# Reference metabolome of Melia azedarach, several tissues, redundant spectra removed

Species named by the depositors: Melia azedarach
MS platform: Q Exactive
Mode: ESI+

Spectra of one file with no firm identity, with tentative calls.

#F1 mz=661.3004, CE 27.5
55.0187   8.3 C3H3O+
81.0341   6.3 C5H5O+
91.0548   14.8 C7H7+
95.0497   11.8 C6H7O+
103.0547   51.8 C8H7+
105.0704   7.8 C8H9+
115.0549   6.3 C9H7+
117.0704   14.9 C9H9+
119.0858   21.7 C9H11+
129.0701   9.7 C10H9+
131.0493   100.0 C9H7O+
131.0856   11.2 C10H11+
143.0857   8.4 C11H11+
145.0650   12.0 C10H9O+
145.1017   8.4 C11H13+
147.0805   50.6 C10H11O+
157.1016   15.6 C12H13+
159.0805   25.3 C11H11O+
159.1168   18.4 C12H15+
161.0961   12.8 C11H13O+
163.0755   20.9 C10H11O2+
169.1008   9.3 C13H13+
171.1168   12.4 C13H15+
173.0963   14.0 C12H13O+
183.1169   32.5 C14H15+
187.1121   10.7 C13H15O+
201.1273   9.8 C14H17O+
229.1226   10.6 C15H17O2+
261.1491   8.1 C16H21O3+
315.1742   6.9 C23H23O+
329.1914   6.9 C24H25O+
357.1847   12.1 C25H25O2+
375.1949   11.1
389.2116   11.4 C26H29O3+
407.2205   7.9
435.2157   13.8
-> Likely formula C38H44O10 ([M+H]+, ion C38H45O10+). Likely class: Prenol lipids.

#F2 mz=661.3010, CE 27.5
91.0549   14.2 C7H7+
95.0498   10.6 C6H7O+
105.0340   100.0 C7H5O+
105.0703   11.9 C8H9+
117.0702   9.8 C9H9+
119.0859   15.1 C9H11+
129.0702   10.5 C10H9+
131.0494   8.2 C9H7O+
131.0858   11.1 C10H11+
133.1014   11.1 C10H13+
143.0857   10.2 C11H11+
145.0648   9.0 C10H9O+
145.1013   7.9 C11H13+
147.0806   33.0 C10H11O+
156.0936   7.0
157.1015   16.1 C12H13+
159.0807   20.2 C11H11O+
161.0964   19.8 C11H13O+
169.1013   8.7 C13H13+
171.1170   29.7 C13H15+
173.0963   11.3 C12H13O+
175.0757   7.3 C11H11O2+
183.1171   13.9 C14H15+
185.0966   8.5 C13H13O+
185.1327   18.5 C14H17+
199.1120   12.8 C14H15O+
213.1276   21.9 C15H17O+
245.1541   14.4 C16H21O2+
273.1488   12.3 C17H21O3+
327.1741   8.3
341.1895   7.6
369.1858   8.0 C26H25O2+
387.1955   10.7 C26H27O3+
401.2123   12.7 C27H29O3+
419.2229   17.3 C27H31O4+
479.2454   7.0 C29H35O6+
-> Likely formula C38H44O10 ([M+H]+, ion C38H45O10+).

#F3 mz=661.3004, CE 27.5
79.0549   3.8
91.0548   6.9 C7H7+
103.0547   50.4 C8H7+
105.0704   10.5 C8H9+
117.0701   4.2 C9H9+
119.0859   6.4 C9H11+
131.0493   100.0 C9H7O+
131.0856   3.8
133.0650   4.7 C9H9O+
133.1013   7.9 C10H13+
143.0858   5.6 C11H11+
145.1012   5.1 C11H13+
156.0935   4.4
157.1011   7.2 C12H13+
159.1170   4.0 C12H15+
161.0599   7.8 C10H9O2+
161.0965   4.9 C11H13O+
163.0753   6.8 C10H11O2+
169.1013   6.2 C13H13+
170.1093   4.2
171.1170   13.2 C13H15+
173.0965   4.4 C12H13O+
183.1169   14.8 C14H15+
185.1325   13.8 C14H17+
195.1175   4.5 C15H15+
197.1328   4.8 C15H17+
199.1121   5.9 C14H15O+
213.1275   21.5 C15H17O+
245.1542   5.0 C16H21O2+
273.1479   11.0
357.1854   5.3 C25H25O2+
375.1953   5.7 C25H27O3+
403.1901   7.3 C26H27O4+
417.2072   4.5 C27H29O4+
435.2168   9.1 C27H31O5+
453.2271   4.0 C27H33O6+
-> Likely formula C38H44O10 ([M+H]+, ion C38H45O10+).

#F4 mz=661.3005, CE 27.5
53.0395   6.2 C4H5+
55.0187   7.4 C3H3O+
91.0549   13.0 C7H7+
95.0498   9.8 C6H7O+
105.0339   100.0 C7H5O+
105.0703   9.5 C8H9+
117.0701   10.3 C9H9+
119.0859   12.4 C9H11+
129.0702   9.0 C10H9+
131.0856   11.2 C10H11+
133.1013   9.1 C10H13+
143.0856   10.6 C11H11+
145.0649   9.7 C10H9O+
145.1013   9.1 C11H13+
147.0805   30.5 C10H11O+
156.0934   6.3
157.1013   13.6 C12H13+
159.0805   20.6 C11H11O+
161.0962   23.1 C11H13O+
169.1014   7.4 C13H13+
171.1170   24.8 C13H15+
173.0963   10.9 C12H13O+
175.0758   8.2 C11H11O2+
183.1170   12.9 C14H15+
185.0963   8.0 C13H13O+
185.1325   19.9 C14H17+
199.1118   11.3 C14H15O+
213.1273   19.2 C15H17O+
245.1537   17.6 C16H21O2+
273.1490   11.4 C17H21O3+
327.1750   7.6 C24H23O+
369.1844   9.0
387.1958   11.3 C26H27O3+
401.2113   12.2 C27H29O3+
419.2216   17.2 C27H31O4+
479.2426   7.1 C29H35O6+
-> Likely formula C38H44O10 ([M+H]+, ion C38H45O10+).

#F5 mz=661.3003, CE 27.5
55.0188   7.9 C3H3O+
91.0549   11.6 C7H7+
95.0499   11.9 C6H7O+
105.0340   100.0 C7H5O+
105.0704   7.8 C8H9+
117.0701   7.8 C9H9+
119.0860   12.3 C9H11+
129.0701   8.7 C10H9+
131.0858   9.1 C10H11+
133.1013   8.5 C10H13+
143.0858   10.2 C11H11+
145.0651   9.9 C10H9O+
145.1013   8.3 C11H13+
147.0806   36.9 C10H11O+
156.0935   7.2
157.1014   16.6 C12H13+
159.0806   19.7 C11H11O+
161.0963   23.1 C11H13O+
171.0806   7.0 C12H11O+
171.1170   31.9 C13H15+
173.0963   11.3 C12H13O+
175.0759   9.0 C11H11O2+
183.1169   13.3 C14H15+
185.0968   8.9 C13H13O+
185.1327   19.8 C14H17+
199.1118   8.8 C14H15O+
213.1274   24.6 C15H17O+
245.1541   20.1 C16H21O2+
273.1492   14.3 C17H21O3+
327.1733   8.8
341.1924   7.2
369.1843   10.1
387.1959   10.4 C26H27O3+
401.2120   14.1 C27H29O3+
419.2218   21.7 C27H31O4+
479.2426   8.3 C29H35O6+
-> Likely formula C38H44O10 ([M+H]+, ion C38H45O10+).

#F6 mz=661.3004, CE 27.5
83.0499   5.3 C5H7O+
91.0548   7.5 C7H7+
103.0547   49.7 C8H7+
105.0339   4.9 C7H5O+
105.0704   12.3 C8H9+
119.0859   8.4 C9H11+
131.0493   100.0 C9H7O+
131.0857   5.7 C10H11+
133.0650   5.5 C9H9O+
133.1014   9.3 C10H13+
143.0855   6.5 C11H11+
145.1013   5.9 C11H13+
156.0937   5.3
157.1014   10.4 C12H13+
159.1170   5.0 C12H15+
161.0600   8.2 C10H9O2+
161.0961   4.9 C11H13O+
163.0755   8.9 C10H11O2+
169.1011   6.4 C13H13+
170.1090   5.0
171.1169   19.1 C13H15+
173.0965   5.4 C12H13O+
183.1169   17.0 C14H15+
185.1326   14.2 C14H17+
195.1169   5.1 C15H15+
197.1325   5.2 C15H17+
199.1119   8.3 C14H15O+
213.1275   25.2 C15H17O+
245.1540   5.8 C16H21O2+
255.1385   5.0 C17H19O2+
273.1478   14.0
357.1848   5.9 C25H25O2+
375.1960   6.3 C25H27O3+
403.1906   8.1 C26H27O4+
421.2021   4.9 C26H29O5+
435.2166   8.3 C27H31O5+
-> Likely formula C38H44O10 ([M+H]+, ion C38H45O10+).

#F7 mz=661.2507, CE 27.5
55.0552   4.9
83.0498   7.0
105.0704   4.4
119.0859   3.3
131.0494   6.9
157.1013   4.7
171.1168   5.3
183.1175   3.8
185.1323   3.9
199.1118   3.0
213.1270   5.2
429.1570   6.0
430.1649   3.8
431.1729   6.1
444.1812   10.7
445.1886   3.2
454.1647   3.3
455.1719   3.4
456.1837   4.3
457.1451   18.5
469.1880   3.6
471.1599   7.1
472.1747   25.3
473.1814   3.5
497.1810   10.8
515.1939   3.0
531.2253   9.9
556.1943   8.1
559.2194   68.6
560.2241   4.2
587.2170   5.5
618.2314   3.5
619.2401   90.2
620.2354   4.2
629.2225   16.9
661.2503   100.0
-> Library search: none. Formula candidates: C34H37N4O10+ (91% of fragment height). Mass differences fit C2H2O to 619.2401. Low-mass fragments fit 171.1168 C13H15+, 157.1013 C12H13+, 83.0498 C5H7O+.

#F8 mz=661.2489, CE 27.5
55.0188   10.3 C3H3O+
81.0341   11.0 C5H5O+
91.0548   15.5 C7H7+
93.0705   10.2 C7H9+
95.0496   18.5 C6H7O+
105.0703   31.2 C8H9+
131.0858   15.8 C10H11+
133.0648   31.3 C9H9O+
141.0700   10.1 C11H9+
143.0855   22.2 C11H11+
145.0652   11.4 C10H9O+
155.0854   10.7 C12H11+
156.0934   19.8 C12H12+•
157.1015   12.1 C12H13+
159.0805   13.2 C11H11O+
161.0599   57.3 C10H9O2+
169.1015   17.1 C13H13+
171.0801   11.4 C12H11O+
171.1170   22.3 C13H15+
183.0799   14.4
184.0877   11.1
185.0960   12.6 C13H13O+
197.0963   24.8 C14H13O+
199.1118   100.0 C14H15O+
213.0907   13.0 C14H13O2+
225.0911   42.1 C15H13O2+
241.0853   13.7
243.0993   11.6
257.0789   10.5
285.1111   15.8
447.1652   24.9 C23H27O9+
463.1756   16.2 C27H27O7+
481.1887   12.6
565.2074   10.6 C31H33O10+ loss of C2H8O4
583.2172   12.6 C31H35O11+ loss of C2H6O3
661.2402   11.7
-> Ion formula probably C33H41O14+.

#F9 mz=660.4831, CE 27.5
55.0553   18.4 C4H7+
57.0344   10.4 C3H5O+
67.0551   88.9 C5H7+
69.0708   22.4 C5H9+
79.0550   70.7 C6H7+
81.0706   78.0 C6H9+
83.0860   15.3 C6H11+
91.0549   100.0 C7H7+
93.0705   65.2 C7H9+
95.0861   47.0 C7H11+
97.0652   10.3 C6H9O+
105.0704   53.1 C8H9+
107.0860   38.7 C8H11+
109.1014   12.2 C8H13+
117.0702   27.6 C9H9+
119.0860   44.5 C9H11+
121.1016   45.5 C9H13+
129.0701   11.7 C10H9+
131.0857   55.3 C10H11+
133.1012   49.1 C10H13+
135.1169   22.9 C10H15+
145.1017   22.7 C11H13+
147.1168   18.6 C11H15+
157.1011   15.2 C12H13+
159.1172   13.4 C12H15+
161.1325   10.3 C12H17+
171.1166   10.0 C13H15+
173.1322   7.7 C13H17+
257.1901   8.4 C18H25O+
259.2052   11.8
275.2009   19.6 C18H27O2+
333.2426   38.4 C21H33O3+
349.2375   74.3 C21H33O4+
351.2527   59.6
607.4316   13.8
625.4459   40.1 C39H61O6+ loss of H2O + NH3
-> Ion formula probably C39H66NO7+.

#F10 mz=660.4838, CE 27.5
55.0551   31.7 C4H7+
67.0551   87.4 C5H7+
69.0707   20.3 C5H9+
79.0550   79.0 C6H7+
81.0706   89.7 C6H9+
83.0862   13.4 C6H11+
91.0549   100.0 C7H7+
93.0705   67.0 C7H9+
95.0861   47.9 C7H11+
97.0655   10.4 C6H9O+
105.0704   51.5 C8H9+
107.0860   35.1 C8H11+
109.1016   16.9 C8H13+
117.0702   27.8 C9H9+
119.0859   41.7 C9H11+
121.1015   47.6 C9H13+
129.0700   17.2 C10H9+
131.0858   66.8 C10H11+
133.1013   33.8 C10H13+
135.1172   23.3 C10H15+
143.0858   30.3 C11H11+
145.1013   44.5 C11H13+
147.1169   14.6 C11H15+
157.1014   14.5 C12H13+
159.1172   16.9 C12H15+
171.1167   13.2 C13H15+
259.2059   11.3 C18H27O+
273.1848   19.4 C18H25O2+
275.2012   11.4 C18H27O2+
333.2418   15.2
335.2578   28.3
347.2213   14.3
349.2377   46.4 C21H33O4+
351.2530   64.4 C21H35O4+
607.4362   32.5 C39H59O5+ loss of 2 H2O + NH3
625.4465   82.1 C39H61O6+ loss of H2O + NH3
-> Ion formula probably C39H66NO7+.

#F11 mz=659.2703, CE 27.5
61.0293   26.7 C2H5O2+
67.0551   29.6 C5H7+
69.0344   64.8 C4H5O+
83.0499   25.2 C5H7O+
85.0291   36.8 C4H5O2+
91.0549   37.6 C7H7+
95.0498   48.7 C6H7O+
97.0291   32.6 C5H5O2+
105.0704   65.3 C8H9+
117.0705   25.2 C9H9+
129.0699   23.1 C10H9+
131.0859   25.8 C10H11+
133.0652   50.6 C9H9O+
143.0858   27.8 C11H11+
145.0650   25.9 C10H9O+
157.1016   24.3 C12H13+
159.0809   33.6 C11H11O+
161.0600   100.0 C10H9O2+
163.0754   34.3 C10H11O2+
169.1015   27.8 C13H13+
171.1173   22.0 C13H15+
185.0962   33.6 C13H13O+
197.0964   46.9 C14H13O+
199.1121   29.9 C14H15O+
213.0912   29.2 C14H13O2+
225.0912   79.1 C15H13O2+
241.0856   32.2 C15H13O3+
257.0794   25.4
285.1118   27.2
335.2590   32.6 C21H35O3+
451.1765   23.1 C26H27O7+
463.1763   56.1 C27H27O7+
481.1844   33.4
537.2122   27.0 C30H33O9+
549.2120   44.7 C31H33O9+
567.2225   35.4 C31H35O10+ loss of C3H8O3
-> Likely formula C34H42O13 ([M+H]+, ion C34H43O13+).

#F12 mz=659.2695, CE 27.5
55.0552   66.7 C4H7+
69.0342   11.0 C4H5O+
79.0548   14.1 C6H7+
83.0498   100.0 C5H7O+
91.0549   22.3 C7H7+
93.0704   10.9 C7H9+
95.0499   16.1 C6H7O+
103.0546   11.1 C8H7+
105.0703   44.3 C8H9+
117.0703   11.6 C9H9+
119.0856   17.8 C9H11+
131.0864   14.6 C10H11+
133.0649   27.1 C9H9O+
143.0858   22.7 C11H11+
145.0650   10.6 C10H9O+
147.0806   13.1 C10H11O+
156.0937   10.8 C12H12+•
157.1018   18.9 C12H13+
159.0812   14.4 C11H11O+
161.0599   43.0 C10H9O2+
163.0754   12.6 C10H11O2+
169.1014   16.4 C13H13+
171.0807   12.7 C12H11O+
171.1171   33.5 C13H15+
183.1173   18.5 C14H15+
185.0958   15.3 C13H13O+
197.0960   25.3 C14H13O+
199.1120   40.0 C14H15O+
213.0910   11.1 C14H13O2+
213.1274   14.6 C15H17O+
225.0916   21.3 C15H13O2+
285.1151   10.5
421.2010   12.8 C26H29O5+
463.1727   20.7
563.2266   13.9
581.2347   13.1
-> Likely formula C34H42O13 ([M+H]+, ion C34H43O13+).

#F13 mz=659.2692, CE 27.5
69.0344   59.7 C4H5O+
79.0551   27.6 C6H7+
91.0549   31.4 C7H7+
93.0706   23.9 C7H9+
95.0498   43.1 C6H7O+
103.0549   28.9 C8H7+
105.0340   22.7 C7H5O+
105.0704   72.8 C8H9+
115.0548   22.3 C9H7+
117.0701   24.5 C9H9+
119.0859   22.3 C9H11+
129.0706   23.0 C10H9+
131.0492   38.8 C9H7O+
131.0857   26.6 C10H11+
133.0651   45.3 C9H9O+
145.0650   30.6 C10H9O+
157.1014   26.3 C12H13+
159.0806   22.4 C11H11O+
161.0600   100.0 C10H9O2+
163.0751   24.6 C10H11O2+
169.1014   34.0 C13H13+
171.1170   25.3 C13H15+
183.0803   29.2 C13H11O+
185.0966   22.8 C13H13O+
197.0965   46.2 C14H13O+
199.1125   26.5 C14H15O+
213.0911   37.0 C14H13O2+
225.0912   75.3 C15H13O2+
241.0840   23.2
257.0795   24.3
285.1126   25.1 C17H17O4+
463.1744   52.8
481.1843   36.3
537.2140   23.4 C30H33O9+
549.2112   52.2
567.2225   42.4 C31H35O10+ loss of C3H8O3
-> Likely formula C34H42O13 ([M+H]+, ion C34H43O13+).

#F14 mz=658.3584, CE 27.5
55.0186   19.9 C3H3O+
55.0551   29.3 C4H7+
74.0972   66.0 C4H12N+
79.0549   21.5 C6H7+
81.0704   20.2 C6H9+
83.0498   33.2 C5H7O+
91.0548   37.8 C7H7+
95.0495   19.3 C6H7O+
105.0341   100.0 C7H5O+
105.0704   28.5 C8H9+
117.0703   24.0 C9H9+
119.0859   37.4 C9H11+
129.0702   28.8 C10H9+
131.0492   23.3 C9H7O+
131.0859   31.7 C10H11+
133.1016   28.4 C10H13+
143.0856   17.3 C11H11+
145.0648   23.4 C10H9O+
147.0806   76.3 C10H11O+
149.0233   32.6 C8H5O3+
157.1018   33.2 C12H13+
159.0805   60.2 C11H11O+
161.0965   36.0 C11H13O+
163.0754   19.7 C10H11O2+
169.1012   19.7 C13H13+
171.1171   39.7 C13H15+
173.0963   24.1 C12H13O+
183.1177   34.9 C14H15+
185.1325   30.5 C14H17+
193.0502   28.8 C10H9O4+
199.1115   19.5 C14H15O+
213.1276   31.5 C15H17O+
256.2635   29.2 C16H34NO+
419.2210   19.4
437.2326   29.6 C27H33O5+
658.3588   73.3 C36H52NO10+ precursor
-> Ion formula probably C36H52NO10+.

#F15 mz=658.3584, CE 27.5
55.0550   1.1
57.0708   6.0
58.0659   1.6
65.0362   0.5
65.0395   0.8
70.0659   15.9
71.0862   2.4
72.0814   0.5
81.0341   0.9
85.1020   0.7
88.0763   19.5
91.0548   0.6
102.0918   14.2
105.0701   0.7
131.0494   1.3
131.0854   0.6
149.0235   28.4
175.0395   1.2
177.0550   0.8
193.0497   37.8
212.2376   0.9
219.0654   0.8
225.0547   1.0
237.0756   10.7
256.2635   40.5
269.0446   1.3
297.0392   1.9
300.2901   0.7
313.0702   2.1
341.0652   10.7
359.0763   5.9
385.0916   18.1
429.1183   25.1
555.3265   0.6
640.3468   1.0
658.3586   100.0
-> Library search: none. No formula scored well. Low-mass fragments fit 102.0918 C5H12NO+, 88.0763 C4H10NO+, 71.0862 C5H11+.

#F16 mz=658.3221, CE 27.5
55.0551   11.9 C4H7+
69.0344   11.6 C4H5O+
74.0971   20.5
81.0341   14.5 C5H5O+
83.0498   18.6 C5H7O+
91.0549   12.1 C7H7+
95.0498   17.9 C6H7O+
105.0705   24.0 C8H9+
119.0858   20.3 C9H11+
133.0650   23.2 C9H9O+
133.1013   11.4 C10H13+
143.0858   11.7 C11H11+
157.1013   11.1 C12H13+
161.0600   28.3 C10H9O2+
169.1019   16.6 C13H13+
171.1171   11.1 C13H15+
183.1170   14.6 C14H15+
185.1328   17.0 C14H17+
189.0918   17.6 C12H13O2+
195.1173   14.4 C15H15+
209.1325   15.5 C16H17+
221.1326   13.5 C17H17+
223.1131   16.5 C16H15O+
251.1423   14.1
263.1438   13.0 C19H19O+
317.1551   14.6 C22H21O2+
331.1693   100.0 C23H23O2+
345.1849   69.2 C24H25O2+
357.1859   18.1 C25H25O2+
373.1800   67.7 C25H25O3+
385.1805   15.6
391.1915   16.4 C25H27O4+
403.1913   15.8 C26H27O4+
405.2066   87.0 C26H29O4+
435.2179   17.7 C27H31O5+
567.2574   20.0
-> Ion formula probably C35H48NO11+.
